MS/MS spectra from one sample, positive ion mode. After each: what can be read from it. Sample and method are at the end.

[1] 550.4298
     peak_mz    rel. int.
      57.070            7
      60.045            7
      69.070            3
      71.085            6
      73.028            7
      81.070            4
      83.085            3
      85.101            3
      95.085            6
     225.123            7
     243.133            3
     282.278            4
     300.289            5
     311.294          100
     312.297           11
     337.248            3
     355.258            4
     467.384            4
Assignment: Ranked ion formulas (unconfirmed): C29H60NO8+ (score 0.84, explains 73%). Assuming C29H60NO8+: main product ions: 311.294 C20H39O2+, 300.289 C18H38NO2+, 95.085 C7H11+, 73.028 C3H5O2+, 71.085 C5H11+, 57.070 C4H9+. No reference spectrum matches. Observed at 9.4 min.

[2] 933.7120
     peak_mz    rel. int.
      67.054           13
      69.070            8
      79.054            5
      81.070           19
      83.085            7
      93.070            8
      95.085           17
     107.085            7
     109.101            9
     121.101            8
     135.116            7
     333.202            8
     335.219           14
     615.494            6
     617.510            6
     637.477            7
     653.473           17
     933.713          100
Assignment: Tentative composition C57H98NaO8+. Observed at 9.6 min.
Annotated peaks: 933.713 = C57H98NaO8+ precursor | 653.473 = C39H66NaO6+ | 617.510 = C37H70NaO5+ | 615.494 = C37H68NaO5+ | 335.219 = C18H32NaO4+ | 333.202 = C18H30NaO4+ | 135.116 = C10H15+ | 121.101 = C9H13+ | 109.101 = C8H13+ | 107.085 = C8H11+ | 95.085 = C7H11+ | 93.070 = C7H9+ | 83.085 = C6H11+ | 81.070 = C6H9+ | 79.054 = C6H7+ | 69.070 = C5H9+ | 67.054 = C5H7+

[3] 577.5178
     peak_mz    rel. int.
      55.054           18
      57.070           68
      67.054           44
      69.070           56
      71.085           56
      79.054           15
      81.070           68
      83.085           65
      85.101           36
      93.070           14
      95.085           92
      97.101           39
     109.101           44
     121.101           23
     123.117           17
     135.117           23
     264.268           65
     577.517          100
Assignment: Tentative composition C37H69O4+. Observed at 10.5 min.
Annotated peaks: 577.517 = C37H69O4+ precursor | 135.117 = C10H15+ | 123.117 = C9H15+ | 121.101 = C9H13+ | 109.101 = C8H13+ | 97.101 = C7H13+ | 95.085 = C7H11+ | 93.070 = C7H9+ | 85.101 = C6H13+ | 83.085 = C6H11+ | 81.070 = C6H9+ | 79.054 = C6H7+ | 71.085 = C5H11+ | 69.070 = C5H9+ | 67.054 = C5H7+ | 57.070 = C4H9+ | 55.054 = C4H7+

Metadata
Species: Alternaria
Mass spectrometer: Q Exactive
Material: fungal culture extract
Extract: ethyl acetate
Method: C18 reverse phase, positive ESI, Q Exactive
Time: 3 weeks
Dataset: Chemical and Genetic Fungal Diversity
